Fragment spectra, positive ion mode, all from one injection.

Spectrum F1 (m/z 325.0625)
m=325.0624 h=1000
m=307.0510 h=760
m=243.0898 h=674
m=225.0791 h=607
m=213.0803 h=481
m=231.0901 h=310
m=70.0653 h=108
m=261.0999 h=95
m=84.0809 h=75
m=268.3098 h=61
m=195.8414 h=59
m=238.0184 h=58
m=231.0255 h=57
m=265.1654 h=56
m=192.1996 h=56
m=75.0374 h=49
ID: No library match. No formula scored well. Neutral losses: H2O to 307.0510. By mass alone: 84.0809 C5H10N+, 70.0653 C4H8N+. Retention 1.2 min.

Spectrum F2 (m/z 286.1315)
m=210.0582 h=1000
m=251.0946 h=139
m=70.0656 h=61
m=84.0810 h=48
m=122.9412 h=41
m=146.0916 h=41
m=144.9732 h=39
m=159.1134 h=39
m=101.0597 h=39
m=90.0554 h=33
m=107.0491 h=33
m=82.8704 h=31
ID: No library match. No formula scored well. Neutral losses: H2O + NH3 to 251.0946. By mass alone: 70.0656 C4H8N+. Retention 1.2 min.

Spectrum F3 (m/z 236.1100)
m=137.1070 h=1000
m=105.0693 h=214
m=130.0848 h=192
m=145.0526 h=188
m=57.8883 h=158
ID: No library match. No formula scored well. By mass alone: 105.0693 C8H9+. Retention 1.2 min.

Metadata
Sample origin: Mus musculus
Instrument: Q Exactive
Preparation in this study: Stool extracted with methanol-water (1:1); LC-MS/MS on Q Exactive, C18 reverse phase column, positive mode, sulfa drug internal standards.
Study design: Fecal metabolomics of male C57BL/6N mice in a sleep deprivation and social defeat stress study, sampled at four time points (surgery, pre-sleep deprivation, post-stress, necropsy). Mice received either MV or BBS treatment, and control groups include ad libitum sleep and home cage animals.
Material: stool
Time: surgery
Extract: methanol-water (1:1)
Sleep: ad libitum
Latitude and longitude as deposited: 42.06 N, 87.67 W
Strain: C57BL/6N
Method: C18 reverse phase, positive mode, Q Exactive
Treatment: BBS (control)
Data set: ONR Primary - Stool
Keywords: sleep, GNPS, ONR, Stool, Metabolomics
